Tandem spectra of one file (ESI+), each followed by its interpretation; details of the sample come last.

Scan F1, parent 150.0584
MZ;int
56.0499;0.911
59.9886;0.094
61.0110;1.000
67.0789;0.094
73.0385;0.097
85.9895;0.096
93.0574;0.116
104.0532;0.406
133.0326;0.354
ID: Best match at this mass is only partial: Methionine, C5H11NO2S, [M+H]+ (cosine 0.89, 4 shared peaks). Formula: undetermined. Neutral losses: NH3 to 133.0326, CH2O2 to 104.0532. By mass alone: 56.0499 C3H6N+. Retention time: 18.4 min. Energy setting: 53.

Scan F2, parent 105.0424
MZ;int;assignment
59.0689;0.138;
64.0161;1.000;C2H3NNa+ (loss of C2H3N)
84.2217;0.090;
84.5603;0.091;
ID: Tentative composition C4H6N2Na+. (p = 0.65). Retention time: 22.2 min. Energy setting: 53.

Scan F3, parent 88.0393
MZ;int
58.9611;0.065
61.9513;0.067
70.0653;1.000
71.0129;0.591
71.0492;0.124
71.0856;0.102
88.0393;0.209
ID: The ion is C3H6NO2+. The spectrum may be mixed. Retention time: 23.3 min. Energy setting: 53.

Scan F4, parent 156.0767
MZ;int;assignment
56.0499;0.116;C3H6N+
58.0655;0.098;C3H8N+ (loss of C3H2N2O2)
60.0568;0.219;
63.0176;0.195;
70.0653;0.351;C4H8N+ (loss of C2H2N2O2)
81.0450;0.089;C4H5N2+ (loss of C2H5NO2)
82.0525;0.086;
83.0604;0.241;C4H7N2+ (loss of C2H3NO2)
92.0011;0.089;
93.0446;0.130;C5H5N2+ (loss of CH5NO2)
108.9269;0.063;
109.0636;0.116;C5H7N3+•
110.0715;1.000;C5H8N3+ (loss of CH2O2)
114.0666;0.313;C4H8N3O+ (loss of C2H2O)
115.0631;0.097;
115.0696;0.523;
115.0869;0.114;
156.0769;0.184;C6H10N3O2+ (precursor)
ID: Tentatively histidine, NC(Cc1c[nH]cn1)C(=O)O (C6H9N3O2, [M+H]+). Likely class: Carboxylic acids and derivatives. (p = 0.50) The spectrum may be mixed. Retention time: 17.5 min. Energy setting: 53.
Possible structures for C6H9N3O2 [M+H]+ (probability): histidine, NC(Cc1c[nH]cn1)C(=O)O (0.50); [1-amino-2-(1H-imidazol-5-yl)ethyl] formate, NC(Cc1cnc[nH]1)OC=O (0.05); something else (0.45)

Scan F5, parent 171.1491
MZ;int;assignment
51.0524;0.056;
55.0546;0.249;C4H7+
55.9676;0.055;
56.0498;0.136;C3H6N+
72.0446;0.518;C3H6NO+ (loss of C6H13N)
84.0445;0.181;C4H6NO+ (loss of C5H13N)
84.0808;1.000;C5H10N+ (loss of C4H9NO)
88.0392;0.104;
89.0709;0.301;C3H9N2O+ (loss of C6H10)
92.0014;0.150;
130.0498;0.162;
130.0863;0.556;
171.1494;0.431;C9H19N2O+ (precursor)
ID: Ion C9H19N2O+, likely [M+H]+ of C9H18N2O; structure open. (p = 0.71). Retention time: 16.9 min. Energy setting: 53.
Possible structures for C9H18N2O [M+H]+ (probability): 3-Cyclohexyl-1,1-dimethylurea, CN(C)C(=O)NC1CCCCC1 (0.11); something else (0.89)

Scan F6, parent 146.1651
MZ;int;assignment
58.0655;0.078;C3H8N+ (loss of C4H12N2)
62.9295;0.048;
64.0162;0.062;
72.0809;1.000;C4H10N+ (loss of C3H10N2)
82.0653;0.061;
84.0805;0.117;
92.0037;0.056;
93.9930;0.053;
100.0759;0.079;
100.1121;0.068;C6H14N+ (loss of CH6N2)
105.0699;0.115;
112.1126;0.185;
115.9278;0.051;
129.1393;0.088;C7H17N2+ (loss of NH3)
ID: Ion C7H20N3+, likely [M+H]+ of C7H19N3; structure open. Likely class: Organonitrogen compounds. A better scan would help confirm this. (p = 0.90). Retention time: 16.2 min. Energy setting: 53.
Possible structures for C7H19N3 [M+H]+ (probability): spermidine, NCCCCNCCCN (0.24); something else (0.76)

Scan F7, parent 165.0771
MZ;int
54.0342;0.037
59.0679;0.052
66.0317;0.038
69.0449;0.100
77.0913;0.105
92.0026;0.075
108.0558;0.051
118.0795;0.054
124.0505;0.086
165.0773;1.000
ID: The ion is C7H9N4O+. Retention time: 18.0 min. Energy setting: 53.

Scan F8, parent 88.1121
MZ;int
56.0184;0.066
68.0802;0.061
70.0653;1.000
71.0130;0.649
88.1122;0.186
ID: Tentative composition C5H14N+. The spectrum may be mixed. Retention time: 19.3 min. Energy setting: 53.

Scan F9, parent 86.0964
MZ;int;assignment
56.0080;0.130;
58.0655;0.398;C3H8N+ (loss of C2H4)
86.0963;1.000;C5H12N+ (precursor)
ID: Ion C5H12N+, likely [M+H]+ of C5H11N; structure open. A better scan would help confirm this. (p = 0.81). Retention time: 21.5 min. Energy setting: 53.
Possible structures for C5H11N [M+H]+ (probability): Piperidine, C1CCNCC1 (0.32); something else (0.68)

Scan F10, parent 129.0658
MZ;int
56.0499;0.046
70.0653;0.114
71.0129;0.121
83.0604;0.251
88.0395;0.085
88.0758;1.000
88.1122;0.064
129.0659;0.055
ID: Ion C5H9N2O2+, likely [M+H]+ of C5H8N2O2; structure open. Some main peaks are unassigned, so the spectrum may be mixed. Retention time: 23.7 min. Energy setting: 53.

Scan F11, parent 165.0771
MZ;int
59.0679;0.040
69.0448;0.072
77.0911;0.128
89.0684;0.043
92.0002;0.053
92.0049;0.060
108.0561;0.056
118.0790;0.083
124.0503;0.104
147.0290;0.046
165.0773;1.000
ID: The ion is C7H9N4O+. A better scan would help confirm this. Retention time: 17.7 min. Energy setting: 53.

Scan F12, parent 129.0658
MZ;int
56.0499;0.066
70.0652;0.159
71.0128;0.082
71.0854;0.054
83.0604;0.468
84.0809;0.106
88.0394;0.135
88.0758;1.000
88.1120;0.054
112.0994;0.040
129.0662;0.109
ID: Ion C5H9N2O2+, likely [M+H]+ of C5H8N2O2; structure open. Some main peaks are unassigned, so the spectrum may be mixed. Retention time: 17.5 min. Energy setting: 53.

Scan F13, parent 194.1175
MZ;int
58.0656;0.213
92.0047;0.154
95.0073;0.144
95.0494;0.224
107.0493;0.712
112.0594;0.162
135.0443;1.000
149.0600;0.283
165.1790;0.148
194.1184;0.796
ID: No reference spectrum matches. Formula: undetermined. Neutral losses: C2H7N to 149.0600, C3H9N to 135.0443. By mass alone: 107.0493 C7H7O+, 95.0494 C6H7O+, 58.0656 C3H8N+. Retention time: 21.5 min. Energy setting: 53.

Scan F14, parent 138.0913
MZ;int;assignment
58.0292;0.142;C2H4NO+ (loss of C6H8)
60.0082;0.122;
64.0113;0.134;
82.8769;0.149;
92.0032;0.177;
93.0700;0.161;C7H9+ (loss of CH3NO)
95.0490;0.357;C6H7O+ (loss of C2H5N)
121.0650;1.000;C8H9O+ (loss of NH3)
ID: Tentatively Tyramine, NCCc1ccc(O)cc1 (C8H11NO, [M+H]+). (p = 0.52). Retention time: 17.9 min. Energy setting: 53.
Possible structures for C8H11NO [M+H]+ (probability): Tyramine, NCCc1ccc(O)cc1 (0.52); Phenoxyethylamine, NCCOc1ccccc1 (0.08); something else (0.40)

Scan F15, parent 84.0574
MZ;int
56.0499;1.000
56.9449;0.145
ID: Ion C3H6N3+, likely [M+H]+ of C3H5N3; structure open. The spectrum may be mixed. Retention time: 17.8 min. Energy setting: 53.

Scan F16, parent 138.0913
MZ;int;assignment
92.0008;0.379;
95.0494;0.492;C6H7O+ (loss of C2H5N)
97.0405;0.315;
120.0808;0.329;C8H10N+ (loss of H2O)
121.0650;1.000;C8H9O+ (loss of NH3)
138.0916;0.626;C8H12NO+ (precursor)
ID: Ion C8H12NO+, likely [M+H]+ of C8H11NO; structure open. (p = 0.83). Retention time: 24.4 min. Energy setting: 53.
Possible structures for C8H11NO [M+H]+ (probability): m-Tyramine, NCCc1cccc(O)c1 (0.32); Tyramine, NCCc1ccc(O)cc1 (0.03); something else (0.65)

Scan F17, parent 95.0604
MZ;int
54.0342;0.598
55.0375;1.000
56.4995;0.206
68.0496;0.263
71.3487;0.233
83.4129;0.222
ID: The ion is C5H7N2+. Some main peaks are unassigned, so the spectrum may be mixed. Retention time: 19.7 min. Energy setting: 53.

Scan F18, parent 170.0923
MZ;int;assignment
54.0341;0.049;C3H4N+
56.0499;0.094;C3H6N+
68.0496;0.204;C4H6N+
81.0447;0.053;C4H5N2+ (loss of C3H7NO2)
83.0604;0.151;C4H7N2+ (loss of C3H5NO2)
84.0444;0.115;C4H6NO+ (loss of C3H6N2O)
92.0025;0.047;
95.0604;0.596;C5H7N2+ (loss of C2H5NO2)
96.0683;1.000;
97.0761;0.214;C5H9N2+ (loss of C2H3NO2)
109.0761;0.445;C6H9N2+ (loss of CH3NO2)
124.0871;0.237;C6H10N3+ (loss of CH2O2)
125.0709;0.063;C6H9N2O+ (loss of CH3NO)
126.0552;0.044;C6H8NO2+ (loss of CH4N2)
126.1026;0.152;C6H12N3+ (loss of CO2)
153.0660;0.066;C7H9N2O2+ (loss of NH3)
170.0927;0.762;C7H12N3O2+ (precursor)
ID: [M+H]+ of C7H11N3O2, probably 3-methylhistidine, Cn1cncc1CC(N)C(=O)O. Likely class: Carboxylic acids and derivatives. (p = 0.74). Retention time: 16.6 min. Energy setting: 53.
Possible structures for C7H11N3O2 [M+H]+ (probability): 3-methylhistidine, Cn1cncc1CC(N)C(=O)O (0.74); 1-Methyl-L-histidine, Cn1cnc(CC(N)C(=O)O)c1 (0.05); something else (0.21)

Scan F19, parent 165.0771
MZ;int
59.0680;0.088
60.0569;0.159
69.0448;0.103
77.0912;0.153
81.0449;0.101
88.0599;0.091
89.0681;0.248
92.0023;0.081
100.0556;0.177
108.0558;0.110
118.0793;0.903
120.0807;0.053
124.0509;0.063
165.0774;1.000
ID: Tentative composition C7H9N4O+. The call may need more than this one scan. The spectrum may be mixed. Retention time: 16.6 min. Energy setting: 53.

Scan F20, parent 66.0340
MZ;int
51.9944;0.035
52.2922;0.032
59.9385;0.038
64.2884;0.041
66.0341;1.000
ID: Tentative composition C4H4N+. Another ion of the same compound would help confirm this. Retention time: 24.4 min. Energy setting: 53.

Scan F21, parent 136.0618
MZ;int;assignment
54.9841;0.026;
67.0295;0.027;C3H3N2+ (loss of C2H3N3)
92.0024;0.088;
92.0241;0.071;C4H2N3+ (loss of CH4N2)
96.1100;0.033;
96.9367;0.031;
103.8680;0.034;
119.0356;0.178;C5H3N4+ (loss of NH3)
136.0620;1.000;C5H6N5+ (precursor)
ID: The ion is C5H6N5+. A better scan would help confirm this. (p = 0.98). Retention time: 23.3 min. Energy setting: 53.

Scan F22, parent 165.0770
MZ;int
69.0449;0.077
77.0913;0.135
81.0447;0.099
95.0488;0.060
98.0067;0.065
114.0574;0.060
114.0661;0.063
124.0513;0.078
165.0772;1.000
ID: Tentative composition C7H9N4O+. Retention time: 20.6 min. Energy setting: 53.

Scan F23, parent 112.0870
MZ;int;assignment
56.0497;0.040;C3H6N+ (loss of C2H4N2)
67.0418;0.046;
68.0497;0.202;C4H6N+ (loss of CH4N2)
70.0652;0.172;C4H8N+ (loss of CH2N2)
83.0558;0.079;
83.0604;0.097;C4H7N2+ (loss of CH3N)
95.0241;0.124;
95.0605;1.000;C5H7N2+ (loss of NH3)
96.0445;0.150;
112.0872;0.606;C5H10N3+ (precursor)
ID: Likely Histamine, NCCc1c[nH]cn1 or a close isomer (C5H9N3, [M+H]+). Likely class: Organonitrogen compounds. (p = 0.89). Retention time: 17.2 min. Energy setting: 53.
Possible structures for C5H9N3 [M+H]+ (probability): Histamine, NCCc1c[nH]cn1 (0.46); something else (0.54)

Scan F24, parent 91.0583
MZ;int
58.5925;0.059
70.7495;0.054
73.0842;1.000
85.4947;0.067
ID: The ion is C3H8NO2+. What was isolated is the M+1 isotope of that ion. The spectrum may be mixed. Retention time: 21.5 min. Energy setting: 53.

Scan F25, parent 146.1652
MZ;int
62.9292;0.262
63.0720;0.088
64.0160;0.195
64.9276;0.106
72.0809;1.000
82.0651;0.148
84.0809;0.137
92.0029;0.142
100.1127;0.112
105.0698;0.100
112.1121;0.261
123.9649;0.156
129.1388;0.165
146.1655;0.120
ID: Ion C7H20N3+, likely [M+H]+ of C7H19N3; structure open. The spectrum may be mixed. Retention time: 19.0 min. Energy setting: 53.

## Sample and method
Organism or sample type: Mus musculus
Acquired on: Thermo Q Exactive Orbitrap
Study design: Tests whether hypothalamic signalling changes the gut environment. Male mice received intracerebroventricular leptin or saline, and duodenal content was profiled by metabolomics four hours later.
Run details: material: duodenum intestinal content; dose: 3 µg per mouse; time: 4 h after injection; treatment: intracerebroventricular leptin; sample source: Intestinal content
Study: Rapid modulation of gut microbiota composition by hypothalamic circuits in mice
